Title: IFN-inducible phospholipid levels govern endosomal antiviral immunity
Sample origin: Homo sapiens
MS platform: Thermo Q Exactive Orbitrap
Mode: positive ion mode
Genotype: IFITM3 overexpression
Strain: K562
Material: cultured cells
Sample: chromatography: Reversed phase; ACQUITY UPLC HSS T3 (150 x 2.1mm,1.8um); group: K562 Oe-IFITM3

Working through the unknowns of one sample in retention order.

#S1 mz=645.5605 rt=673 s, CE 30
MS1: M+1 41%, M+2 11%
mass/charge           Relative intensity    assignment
53.067                36
57.071                38                    C4H9+
59.061                65
71.086                45                    C5H11+
81.071                80                    C6H9+
95.086                52                    C7H11+
97.102                57                    C7H13+
107.086               77                    C8H11+
109.102               58                    C8H13+
121.102               69                    C9H13+
147.117               79                    C11H15+
149.133               41                    C11H17+
161.132               64                    C12H17+
282.022               41
283.973               41
297.146               47
344.004               42
369.350               100
404.787               44
Result: Tentative composition C45H73O2+. This scan alone may not settle the call. Confidence 0.90.

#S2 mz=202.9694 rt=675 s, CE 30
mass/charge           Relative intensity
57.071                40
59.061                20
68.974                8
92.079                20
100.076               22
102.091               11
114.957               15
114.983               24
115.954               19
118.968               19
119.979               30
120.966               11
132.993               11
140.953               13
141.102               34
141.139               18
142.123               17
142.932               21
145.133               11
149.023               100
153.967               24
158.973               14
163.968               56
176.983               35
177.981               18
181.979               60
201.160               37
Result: No annotation. The spectrum may be mixed.

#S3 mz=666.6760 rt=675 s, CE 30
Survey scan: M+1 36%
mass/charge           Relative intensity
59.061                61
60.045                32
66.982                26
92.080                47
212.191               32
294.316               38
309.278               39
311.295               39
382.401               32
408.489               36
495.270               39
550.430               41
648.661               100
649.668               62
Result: Tentative composition C43H88NO3+.

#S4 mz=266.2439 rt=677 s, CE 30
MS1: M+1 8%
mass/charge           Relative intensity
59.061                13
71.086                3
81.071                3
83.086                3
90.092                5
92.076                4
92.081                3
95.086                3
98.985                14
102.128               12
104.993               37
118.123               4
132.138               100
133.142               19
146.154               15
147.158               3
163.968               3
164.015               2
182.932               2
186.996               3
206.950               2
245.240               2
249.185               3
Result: By mass alone: 146.154 C8H20NO+, 132.138 C7H18NO+, 102.128 C6H16N+.

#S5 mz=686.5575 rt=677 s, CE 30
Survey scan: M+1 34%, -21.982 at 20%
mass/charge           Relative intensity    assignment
57.071                94                    C4H9+
59.013                22                    C2H3O2+
59.061                70
67.055                34                    C5H7+
71.086                68                    C5H11+
81.071                28                    C6H9+
81.990                29
85.102                43                    C6H13+
95.086                100                   C7H11+
97.102                36                    C7H13+
104.144               26
109.101               31                    C8H13+
113.896               28
123.117               30                    C9H15+
209.164               27
230.001               31
317.211               49
330.281               30                    C22H36NO+
360.804               33
467.410               40
520.585               36                    C36H74N+
545.427               30
619.898               37
Result: Tentative composition C39H76NO8+. Confidence 0.53.

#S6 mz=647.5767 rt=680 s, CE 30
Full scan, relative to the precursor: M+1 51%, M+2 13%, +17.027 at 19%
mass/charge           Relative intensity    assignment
57.071                65                    C4H9+
59.061                66
67.055                36                    C5H7+
81.071                91                    C6H9+
83.086                35                    C6H11+
92.078                53
95.086                100                   C7H11+
97.101                34                    C7H13+
107.086               40                    C8H11+
109.102               65                    C8H13+
119.086               38                    C9H11+
121.101               26                    C9H13+
123.117               44                    C9H15+
128.825               26
135.117               41                    C10H15+
147.117               40                    C11H15+
231.243               35
263.834               29
279.231               33
647.576               34                    C45H75O2+ (precursor)
Result: Tentative composition C45H75O2+. This scan alone may not settle the call. Confidence 0.77.

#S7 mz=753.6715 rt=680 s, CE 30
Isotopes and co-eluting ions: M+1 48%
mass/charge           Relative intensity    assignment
58.085                6
59.061                100                   C2H7N2+
88.113                25                    C5H14N+
92.078                21
256.734               8
391.385               9
448.807               9
521.129               8
655.940               9
Result: Tentative composition C45H89N2O6+. This ion alone may not settle the call. Confidence 0.85.

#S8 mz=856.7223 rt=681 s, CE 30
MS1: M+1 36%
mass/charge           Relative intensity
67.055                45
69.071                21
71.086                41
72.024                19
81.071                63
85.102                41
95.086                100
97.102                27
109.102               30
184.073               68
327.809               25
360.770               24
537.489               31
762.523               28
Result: By mass alone: 109.102 C8H13+, 97.102 C7H13+, 95.086 C7H11+, 85.102 C6H13+, 81.071 C6H9+, 71.086 C5H11+.

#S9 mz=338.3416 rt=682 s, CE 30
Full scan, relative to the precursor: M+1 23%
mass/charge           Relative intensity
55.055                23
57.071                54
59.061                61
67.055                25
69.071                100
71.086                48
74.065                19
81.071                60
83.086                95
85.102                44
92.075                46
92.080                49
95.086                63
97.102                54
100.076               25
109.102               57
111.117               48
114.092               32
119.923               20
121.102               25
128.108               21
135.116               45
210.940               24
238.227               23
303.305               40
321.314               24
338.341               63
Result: Ranked ion formulas (unconfirmed): C22H44NO+ (66% of fragment height). Top candidate: [M+H]+ of C22H43NO. If C22H44NO+: fragments: 303.305 C22H39+, 135.116 C10H15+, 128.108 C7H14NO+, 121.102 C9H13+, 114.092 C6H12NO+, 111.117 C8H15+, 109.102 C8H13+, 100.076 C5H10NO+, 97.102 C7H13+, 95.086 C7H11+, 85.102 C6H13+, 83.086 C6H11+, 81.071 C6H9+, 71.086 C5H11+, 69.071 C5H9+, 67.055 C5H7+, 57.071 C4H9+, 55.055 C4H7+. Mass differences fit H2O + NH3 to 303.305.

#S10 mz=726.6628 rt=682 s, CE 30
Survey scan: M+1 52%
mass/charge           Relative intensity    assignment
57.071                48                    C4H9+
59.061                100
60.045                35
69.896                14
71.086                51                    C5H11+
81.071                31                    C6H9+
83.086                36                    C6H11+
85.102                38                    C6H13+
92.077                28
95.086                66                    C7H11+
97.102                31                    C7H13+
102.129               16
109.101               44                    C8H13+
123.117               16                    C9H15+
192.799               16
258.963               17
319.688               18
425.051               19
467.409               34
481.427               37                    C30H57O4+
509.453               44
517.951               17
Result: The ion is C44H88NO6+. This scan alone may not settle the call. Confidence 0.98.

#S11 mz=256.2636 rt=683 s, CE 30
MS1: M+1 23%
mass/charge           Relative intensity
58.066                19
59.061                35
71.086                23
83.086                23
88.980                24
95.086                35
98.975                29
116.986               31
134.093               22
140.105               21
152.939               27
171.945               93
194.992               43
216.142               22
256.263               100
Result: By mass alone: 83.086 C6H11+, 71.086 C5H11+.

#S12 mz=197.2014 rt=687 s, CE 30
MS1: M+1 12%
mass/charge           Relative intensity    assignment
55.055                1                     C4H7+
57.071                1
58.066                3                     C3H8N+
71.086                23                    C5H11+
72.082                2                     C4H10N+
72.090                1
74.097                1                     C4H12N+
81.070                1                     C6H9+
83.086                3                     C6H11+
86.097                1                     C5H12N+
92.078                1
96.081                1                     C6H10N+
98.097                14                    C6H12N+ loss of C6H13N
98.976                1
99.100                1
100.113               23                    C6H14N+ loss of C6H11N
101.116               1
112.113               1
113.108               1                     C6H13N2+ loss of C6H12
114.983               2
116.972               1
116.986               1
127.123               12                    C7H15N2+ loss of C5H10
128.127               1
135.957               1
138.128               4                     C9H16N+ loss of C3H9N
139.123               2                     C8H15N2+ loss of C4H10
141.139               1                     C8H17N2+ loss of C4H8
153.967               1
155.154               4                     C9H19N2+ loss of C3H6
156.139               2
158.972               2
175.985               2
176.983               5
195.186               2
197.201               100                   C12H25N2+ (precursor)
Result: Ion C12H25N2+, likely [M+H]+ of C12H24N2; structure open. Confidence 0.80.

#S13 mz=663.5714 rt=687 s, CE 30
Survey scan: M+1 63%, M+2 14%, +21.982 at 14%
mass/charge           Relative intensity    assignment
59.061                40
64.012                36
71.086                53                    C5H11+
81.071                67                    C6H9+
83.086                64                    C6H11+
92.077                45
93.071                44                    C7H9+
95.086                99                    C7H11+
97.102                39                    C7H13+
104.055               38
109.101               64                    C8H13+
123.117               50                    C9H15+
135.117               53                    C10H15+
147.117               82                    C11H15+
149.132               57                    C11H17+
161.133               100                   C12H17+
162.137               39
175.149               58                    C13H19+
215.181               39                    C16H23+
258.764               36
277.217               64                    C18H29O2+
280.304               42
310.123               43
311.294               51
369.353               85                    C27H45+
404.006               39
495.270               53
551.330               51
Result: Ion C45H75O3+, likely [M+H]+ of C45H74O3; structure open. This scan alone may not settle the call. Confidence 0.89.

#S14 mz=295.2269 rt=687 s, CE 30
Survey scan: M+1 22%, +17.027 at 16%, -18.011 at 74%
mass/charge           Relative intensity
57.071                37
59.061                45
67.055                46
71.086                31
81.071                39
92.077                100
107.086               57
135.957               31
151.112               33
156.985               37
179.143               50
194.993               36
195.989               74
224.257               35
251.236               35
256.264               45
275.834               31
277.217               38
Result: Tentative composition C18H31O3+. Much of the strong signal is not assigned to this ion.

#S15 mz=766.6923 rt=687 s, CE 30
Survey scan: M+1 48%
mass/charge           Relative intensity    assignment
54.982                6
57.071                14                    C4H9+
59.061                12
60.082                9
69.071                13                    C5H9+
71.086                19                    C5H11+
81.071                19                    C6H9+
83.086                16                    C6H11+
85.102                9                     C6H13+
88.098                6
89.061                12
92.077                20
95.086                27                    C7H11+
97.102                17                    C7H13+
102.128               100
109.101               19                    C8H13+
121.102               8                     C9H13+
123.117               9                     C9H15+
402.844               8
467.408               13
495.439               8
521.453               15
522.451               10
557.583               8
683.670               8
Result: Tentative composition C47H92NO6+. Confidence 0.89.

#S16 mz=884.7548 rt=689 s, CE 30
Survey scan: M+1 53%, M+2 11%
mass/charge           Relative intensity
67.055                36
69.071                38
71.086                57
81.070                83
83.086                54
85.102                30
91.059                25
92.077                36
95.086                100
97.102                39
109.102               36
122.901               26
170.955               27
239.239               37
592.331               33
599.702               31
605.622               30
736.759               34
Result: By mass alone: 109.102 C8H13+, 97.102 C7H13+, 95.086 C7H11+, 85.102 C6H13+, 83.086 C6H11+, 81.070 C6H9+, 67.055 C5H7+.
